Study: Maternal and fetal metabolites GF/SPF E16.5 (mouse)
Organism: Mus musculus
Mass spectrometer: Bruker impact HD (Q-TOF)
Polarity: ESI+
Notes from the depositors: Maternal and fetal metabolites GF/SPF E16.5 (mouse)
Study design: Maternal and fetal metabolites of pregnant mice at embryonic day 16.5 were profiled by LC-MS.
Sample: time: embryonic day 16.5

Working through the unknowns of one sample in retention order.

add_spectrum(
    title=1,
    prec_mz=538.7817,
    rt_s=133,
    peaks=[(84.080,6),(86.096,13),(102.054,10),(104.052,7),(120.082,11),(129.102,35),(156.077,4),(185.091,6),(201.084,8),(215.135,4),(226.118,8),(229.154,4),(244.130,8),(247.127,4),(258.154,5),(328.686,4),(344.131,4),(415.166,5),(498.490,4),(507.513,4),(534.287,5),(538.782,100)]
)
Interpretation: Small ions: 120.082 C8H10N+, 102.054 C4H8NO2+, 86.096 C5H12N+, 84.080 C5H10N+.

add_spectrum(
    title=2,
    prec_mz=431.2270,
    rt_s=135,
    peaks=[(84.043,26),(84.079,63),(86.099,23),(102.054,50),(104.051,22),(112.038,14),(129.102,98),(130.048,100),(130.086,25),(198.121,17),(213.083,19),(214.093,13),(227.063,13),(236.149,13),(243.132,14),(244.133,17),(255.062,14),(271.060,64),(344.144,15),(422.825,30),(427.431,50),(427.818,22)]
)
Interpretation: Small ions: 102.054 C4H8NO2+, 84.079 C5H10N+.

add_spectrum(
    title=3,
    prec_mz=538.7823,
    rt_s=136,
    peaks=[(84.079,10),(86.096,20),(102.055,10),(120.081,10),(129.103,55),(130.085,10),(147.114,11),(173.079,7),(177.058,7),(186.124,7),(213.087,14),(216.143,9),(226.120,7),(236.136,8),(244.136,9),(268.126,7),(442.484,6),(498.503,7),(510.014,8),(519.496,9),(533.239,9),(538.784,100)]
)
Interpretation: Small ions: 120.081 C8H10N+, 102.055 C4H8NO2+, 86.096 C5H12N+, 84.079 C5H10N+.

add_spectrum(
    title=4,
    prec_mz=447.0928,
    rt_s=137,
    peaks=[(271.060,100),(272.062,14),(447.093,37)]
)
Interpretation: Likely formula C21H18O11 ([M+H]+, ion C21H19O11+). A better scan would help confirm this. Confidence 0.93.
Possible structures for C21H18O11 [M+H]+ (probability): O=C(O)C1OC(Oc2cc(O)c3c(=O)c(-c4ccc(O)cc4)coc3c2)C(O)C(O)C1O, p=15% | something else, p=85%
Annotated peaks: 271.060 C15H11O5+

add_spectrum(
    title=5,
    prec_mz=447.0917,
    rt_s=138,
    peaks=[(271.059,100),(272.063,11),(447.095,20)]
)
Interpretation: Best ion formula, uncertain: C21H19O11+. A better scan would help confirm this. Confidence 0.81.
Annotated peaks: 271.059 C15H11O5+ | 447.095 precursor

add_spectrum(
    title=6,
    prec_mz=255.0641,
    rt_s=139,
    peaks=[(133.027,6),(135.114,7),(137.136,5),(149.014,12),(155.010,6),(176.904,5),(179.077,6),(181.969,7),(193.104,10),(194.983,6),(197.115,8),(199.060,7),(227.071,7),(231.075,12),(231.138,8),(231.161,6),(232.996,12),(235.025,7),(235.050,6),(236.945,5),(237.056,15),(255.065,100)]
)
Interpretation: Best ion formula, uncertain: C15H11O4+.

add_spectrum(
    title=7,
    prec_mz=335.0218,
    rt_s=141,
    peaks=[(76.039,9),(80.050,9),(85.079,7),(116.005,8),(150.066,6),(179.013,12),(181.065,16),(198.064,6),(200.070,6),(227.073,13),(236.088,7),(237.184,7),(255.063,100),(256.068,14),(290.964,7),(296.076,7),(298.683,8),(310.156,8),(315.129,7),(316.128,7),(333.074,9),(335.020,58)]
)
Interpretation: Best ion formula, uncertain: C15H11O7S+. Confidence 0.68.
Annotated peaks: 181.065 C13H9O+ | 255.063 C15H11O4+ | 335.020 precursor

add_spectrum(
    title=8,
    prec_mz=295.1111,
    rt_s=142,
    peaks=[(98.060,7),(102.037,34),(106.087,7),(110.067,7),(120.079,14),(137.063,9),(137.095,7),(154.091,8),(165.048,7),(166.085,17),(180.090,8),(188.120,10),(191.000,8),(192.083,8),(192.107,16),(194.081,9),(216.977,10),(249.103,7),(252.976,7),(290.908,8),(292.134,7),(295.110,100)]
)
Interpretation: Neutral losses: C2H8NO4P to 154.091. Small ions: 106.087 C4H12NO2+.

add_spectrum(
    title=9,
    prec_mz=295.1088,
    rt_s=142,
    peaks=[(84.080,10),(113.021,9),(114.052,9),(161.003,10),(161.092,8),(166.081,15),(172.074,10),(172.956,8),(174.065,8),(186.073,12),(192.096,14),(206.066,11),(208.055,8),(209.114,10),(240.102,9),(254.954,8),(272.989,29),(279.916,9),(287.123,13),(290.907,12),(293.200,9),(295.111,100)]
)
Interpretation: Small ions: 84.080 C5H10N+.

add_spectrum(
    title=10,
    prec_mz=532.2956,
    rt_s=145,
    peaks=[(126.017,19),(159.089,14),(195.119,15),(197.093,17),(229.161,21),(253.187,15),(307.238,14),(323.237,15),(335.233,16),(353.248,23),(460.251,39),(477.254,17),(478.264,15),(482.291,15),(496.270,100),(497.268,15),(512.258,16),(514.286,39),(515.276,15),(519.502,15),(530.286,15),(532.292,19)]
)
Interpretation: Best ion formula, uncertain: C26H46NO8S+. Likely class: Steroids and steroid derivatives. Confidence 0.57.
Possible structures for C26H45NO8S [M+H]+ (probability): CC(CCC(=O)NCCS(=O)(=O)O)C1CCC2(O)C3C(O)CC4CC(O)CC(O)C4(C)C3CCC12C, p=4% | CCC12CCC(O)CC1C(O)C(O)C1C3CCC(C(C)CCC(=O)NCCS(=O)(=O)O)C3C(O)CC12, p=4% | CC(CCC(=O)NCCS(=O)(=O)O)C1CCC2C3C(O)CC4C(O)C(O)CCC4(C)C3CC(O)C12C, p=4% | CC(CC(O)C(=O)NCCS(=O)(=O)O)C1CC(O)C2C3C(O)CC4CC(O)CCC4(C)C3CCC12C, p=3% | something else, p=85%
Annotated peaks: 126.017 C5H4NO3+ | 195.119 C12H19S+ | 229.161 C13H25OS+ | 460.251 C26H38NO4S+ | 477.254 C26H39NO5S+• | 496.270 C26H42NO6S+ | 532.292 precursor

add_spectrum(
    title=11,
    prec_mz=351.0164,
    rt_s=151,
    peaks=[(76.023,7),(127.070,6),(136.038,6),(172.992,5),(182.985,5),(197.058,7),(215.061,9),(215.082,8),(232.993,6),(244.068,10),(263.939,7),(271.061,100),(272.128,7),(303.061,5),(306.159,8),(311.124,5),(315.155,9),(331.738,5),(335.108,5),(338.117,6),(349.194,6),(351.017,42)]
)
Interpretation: Best ion formula, uncertain: C15H11O8S+.

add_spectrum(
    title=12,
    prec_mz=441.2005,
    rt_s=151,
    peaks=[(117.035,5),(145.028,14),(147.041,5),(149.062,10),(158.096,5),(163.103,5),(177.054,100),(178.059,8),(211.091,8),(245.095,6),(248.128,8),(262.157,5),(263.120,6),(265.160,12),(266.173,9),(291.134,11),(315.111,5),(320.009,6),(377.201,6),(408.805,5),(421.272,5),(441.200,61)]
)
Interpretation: [M+H]+ of C24H28N2O6, probably Diferuloyl putrescine, COc1cc(C=CC(=O)NCCCCNC(=O)C=Cc2ccc(O)c(OC)c2)ccc1O. Confidence 0.76.
Possible structures for C24H28N2O6 [M+H]+ (probability): Diferuloyl putrescine, COc1cc(C=CC(=O)NCCCCNC(=O)C=Cc2ccc(O)c(OC)c2)ccc1O, p=76% | COc1cc(C=CC(=O)N(CCCCN)C(=O)C=Cc2ccc(O)c(OC)c2)ccc1O, p=5% | COc1ccc(C=CC(=O)NCCCCNC(=O)C=Cc2ccc(OC)c(O)c2)cc1O, p=4% | something else, p=15%
Annotated peaks: 145.028 C9H5O2+ | 158.096 C11H12N+ | 177.054 C10H9O3+ feruloyl acylium | 211.091 C6H15N2O6+ | 245.095 C18H13O+ | 248.128 C14H18NO3+ (piece *CCCCNC(=O)C=Cc1ccc(O)c(OC)c1) | 262.157 C19H20N+ | 266.173 C15H24NO3+ | 291.134 C15H19N2O4+ (piece *C(=O)NCCCCNC(=O)C=Cc1ccc(O)c(OC)c1) | 441.200 precursor

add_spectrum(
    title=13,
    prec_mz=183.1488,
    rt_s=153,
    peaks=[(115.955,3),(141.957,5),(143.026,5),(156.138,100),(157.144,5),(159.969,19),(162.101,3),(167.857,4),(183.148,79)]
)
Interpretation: Likely formula C10H18N2O ([M+H]+, ion C10H19N2O+). A better scan would help confirm this. Confidence 0.91.
Annotated peaks: 156.138 C9H18NO+ | 183.148 precursor

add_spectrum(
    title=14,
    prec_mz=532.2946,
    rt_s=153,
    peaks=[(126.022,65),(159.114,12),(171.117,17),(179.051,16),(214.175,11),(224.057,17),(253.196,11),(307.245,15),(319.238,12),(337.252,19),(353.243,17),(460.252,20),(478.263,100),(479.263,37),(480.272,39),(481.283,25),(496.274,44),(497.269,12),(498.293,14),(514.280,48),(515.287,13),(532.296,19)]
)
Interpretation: Likely formula C26H45NO8S ([M+H]+, ion C26H46NO8S+). Likely class: Steroids and steroid derivatives. Confidence 0.74.
Possible structures for C26H45NO8S [M+H]+ (probability): CC(CC(O)C(=O)NCCS(=O)(=O)O)C1CCC2C3C(O)CC4CC(O)CCC4(C)C3CC(O)C12C, p=15% | CC(CC(O)C(=O)NCCS(=O)(=O)O)C1CC(O)C2C3C(O)CC4CC(O)CCC4(C)C3CCC12C, p=3% | something else, p=82%
Annotated peaks: 126.022 C2H8NO3S+ | 171.117 C13H15+ | 179.051 C10H11OS+ | 224.057 C7H14NO5S+ | 460.252 C26H38NO4S+ | 478.263 C26H40NO5S+ | 479.263 C23H43O8S+ | 496.274 C26H42NO6S+ | 514.280 C26H44NO7S+ | 515.287 C26H45NO7S+• | 532.296 precursor

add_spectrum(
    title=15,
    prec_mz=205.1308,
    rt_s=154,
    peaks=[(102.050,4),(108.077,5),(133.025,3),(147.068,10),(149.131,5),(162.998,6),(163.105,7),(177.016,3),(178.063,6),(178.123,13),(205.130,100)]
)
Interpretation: Ion formula C10H18N2NaO+; adduct and structure open. This ion alone may not settle the call.

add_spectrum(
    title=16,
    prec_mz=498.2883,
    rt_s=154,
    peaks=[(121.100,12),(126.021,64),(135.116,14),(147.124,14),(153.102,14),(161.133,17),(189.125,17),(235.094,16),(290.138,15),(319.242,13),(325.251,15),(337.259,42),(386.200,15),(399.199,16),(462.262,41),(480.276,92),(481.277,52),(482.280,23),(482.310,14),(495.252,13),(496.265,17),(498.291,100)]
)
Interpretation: Neutral losses: H2O to 480.276. Small ions: 161.133 C12H17+, 147.124 C5H15N4O+, 135.116 C10H15+.

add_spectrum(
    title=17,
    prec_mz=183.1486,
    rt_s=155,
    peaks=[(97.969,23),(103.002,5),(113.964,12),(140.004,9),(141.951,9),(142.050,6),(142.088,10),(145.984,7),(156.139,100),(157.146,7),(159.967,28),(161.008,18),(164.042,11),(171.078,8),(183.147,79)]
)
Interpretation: Best ion formula, uncertain: C10H19N2O+. Confidence 0.76.
Annotated peaks: 156.139 C9H18NO+ | 183.147 precursor

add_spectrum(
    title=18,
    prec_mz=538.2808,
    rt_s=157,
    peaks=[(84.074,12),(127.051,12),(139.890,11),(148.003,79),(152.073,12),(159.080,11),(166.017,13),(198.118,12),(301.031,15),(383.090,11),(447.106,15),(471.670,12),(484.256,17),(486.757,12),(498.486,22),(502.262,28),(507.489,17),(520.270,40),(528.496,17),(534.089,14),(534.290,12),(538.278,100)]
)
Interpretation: Likely formula C26H45NO7S ([M+Na]+, ion C26H45NNaO7S+).

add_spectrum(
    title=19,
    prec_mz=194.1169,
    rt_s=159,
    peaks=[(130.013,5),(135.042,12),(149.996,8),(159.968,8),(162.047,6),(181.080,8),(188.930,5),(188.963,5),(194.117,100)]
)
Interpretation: Best ion formula, uncertain: C11H16NO2+.

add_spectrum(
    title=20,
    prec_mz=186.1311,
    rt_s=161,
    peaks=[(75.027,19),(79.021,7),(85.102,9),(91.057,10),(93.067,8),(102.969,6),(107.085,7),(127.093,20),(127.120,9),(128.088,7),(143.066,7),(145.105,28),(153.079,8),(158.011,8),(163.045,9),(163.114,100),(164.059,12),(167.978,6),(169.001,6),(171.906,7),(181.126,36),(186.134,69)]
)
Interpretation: Small ions: 85.102 C6H13+.

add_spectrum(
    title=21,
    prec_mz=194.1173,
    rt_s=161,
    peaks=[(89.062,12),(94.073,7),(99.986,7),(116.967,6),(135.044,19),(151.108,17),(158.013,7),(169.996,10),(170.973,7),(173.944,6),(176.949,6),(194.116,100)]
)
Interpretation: Best ion formula, uncertain: C11H16NO2+.

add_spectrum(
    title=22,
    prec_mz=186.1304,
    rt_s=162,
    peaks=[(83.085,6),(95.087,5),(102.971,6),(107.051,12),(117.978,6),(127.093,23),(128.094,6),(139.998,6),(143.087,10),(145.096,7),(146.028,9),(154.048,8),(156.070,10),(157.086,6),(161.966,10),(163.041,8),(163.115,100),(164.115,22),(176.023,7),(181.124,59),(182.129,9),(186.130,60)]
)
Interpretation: Small ions: 83.085 C6H11+.
